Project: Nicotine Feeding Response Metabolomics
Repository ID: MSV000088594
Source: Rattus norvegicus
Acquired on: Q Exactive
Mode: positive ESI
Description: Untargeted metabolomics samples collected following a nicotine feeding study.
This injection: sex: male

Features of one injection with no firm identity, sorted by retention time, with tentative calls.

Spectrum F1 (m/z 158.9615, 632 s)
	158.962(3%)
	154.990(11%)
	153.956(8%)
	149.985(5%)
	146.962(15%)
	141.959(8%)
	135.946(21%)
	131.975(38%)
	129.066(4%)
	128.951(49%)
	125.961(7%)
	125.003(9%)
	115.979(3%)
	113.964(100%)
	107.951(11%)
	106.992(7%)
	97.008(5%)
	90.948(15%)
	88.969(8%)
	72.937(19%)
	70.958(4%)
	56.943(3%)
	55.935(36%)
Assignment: Likely inorganic or metal-containing ion.

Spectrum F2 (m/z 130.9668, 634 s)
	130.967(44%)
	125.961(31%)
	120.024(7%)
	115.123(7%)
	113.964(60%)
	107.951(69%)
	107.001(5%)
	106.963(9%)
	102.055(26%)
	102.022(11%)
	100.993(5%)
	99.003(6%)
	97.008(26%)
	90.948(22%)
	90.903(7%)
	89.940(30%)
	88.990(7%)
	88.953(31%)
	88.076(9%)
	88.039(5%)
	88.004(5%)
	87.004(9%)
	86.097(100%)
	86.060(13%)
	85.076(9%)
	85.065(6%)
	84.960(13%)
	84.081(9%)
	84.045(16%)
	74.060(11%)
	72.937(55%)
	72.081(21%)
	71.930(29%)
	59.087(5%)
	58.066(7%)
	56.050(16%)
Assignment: Probably not a sample metabolite as such: iron adduct ion, FeC2H5NO2+.

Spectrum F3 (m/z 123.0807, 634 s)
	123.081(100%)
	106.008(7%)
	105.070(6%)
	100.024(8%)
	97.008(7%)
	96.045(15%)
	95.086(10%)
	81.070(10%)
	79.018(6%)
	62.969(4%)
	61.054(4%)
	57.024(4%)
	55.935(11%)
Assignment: Neutral losses: H2O to 105.070, CO to 95.086, C2H2O to 81.070. Ion C8H11O+, likely [M+H]+ of C8H10O; structure open.

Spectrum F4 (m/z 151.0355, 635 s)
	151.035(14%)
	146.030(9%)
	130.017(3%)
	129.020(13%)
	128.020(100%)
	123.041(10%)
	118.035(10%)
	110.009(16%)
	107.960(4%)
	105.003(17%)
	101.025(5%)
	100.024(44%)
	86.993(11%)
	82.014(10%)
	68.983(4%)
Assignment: Probably not a sample metabolite as such: magnesium adduct ion, MgC5H7N2O2+.

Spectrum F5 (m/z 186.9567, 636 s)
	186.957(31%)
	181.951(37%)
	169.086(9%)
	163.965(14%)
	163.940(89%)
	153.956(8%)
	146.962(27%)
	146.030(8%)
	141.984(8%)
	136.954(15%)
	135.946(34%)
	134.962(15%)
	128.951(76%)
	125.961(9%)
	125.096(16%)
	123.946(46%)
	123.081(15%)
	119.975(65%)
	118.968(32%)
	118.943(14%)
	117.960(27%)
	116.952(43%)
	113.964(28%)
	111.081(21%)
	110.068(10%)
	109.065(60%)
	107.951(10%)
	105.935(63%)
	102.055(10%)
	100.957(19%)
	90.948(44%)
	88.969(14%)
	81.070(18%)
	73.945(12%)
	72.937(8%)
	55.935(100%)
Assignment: Likely inorganic or metal-containing ion.

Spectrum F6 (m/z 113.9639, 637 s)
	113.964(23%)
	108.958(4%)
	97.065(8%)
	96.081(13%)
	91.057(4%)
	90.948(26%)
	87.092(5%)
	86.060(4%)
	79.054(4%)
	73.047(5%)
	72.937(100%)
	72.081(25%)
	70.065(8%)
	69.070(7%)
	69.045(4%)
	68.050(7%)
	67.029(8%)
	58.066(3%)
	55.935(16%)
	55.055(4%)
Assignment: Probably not a sample metabolite as such: iron adduct ion, FeC2H4NO+.

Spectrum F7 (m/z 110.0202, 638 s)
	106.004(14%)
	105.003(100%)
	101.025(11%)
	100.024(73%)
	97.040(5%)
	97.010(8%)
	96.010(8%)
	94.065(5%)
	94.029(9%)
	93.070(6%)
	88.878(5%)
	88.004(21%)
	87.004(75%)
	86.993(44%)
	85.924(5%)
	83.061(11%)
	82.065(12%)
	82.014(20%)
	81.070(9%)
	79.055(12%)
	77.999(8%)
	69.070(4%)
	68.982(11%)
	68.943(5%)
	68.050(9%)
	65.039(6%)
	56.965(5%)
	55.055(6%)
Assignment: Probably not a sample metabolite as such: magnesium adduct ion, MgC2H4N3O+.

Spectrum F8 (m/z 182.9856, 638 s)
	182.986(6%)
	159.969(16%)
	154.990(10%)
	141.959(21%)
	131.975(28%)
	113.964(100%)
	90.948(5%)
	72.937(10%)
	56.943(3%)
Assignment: Likely inorganic or metal-containing ion.
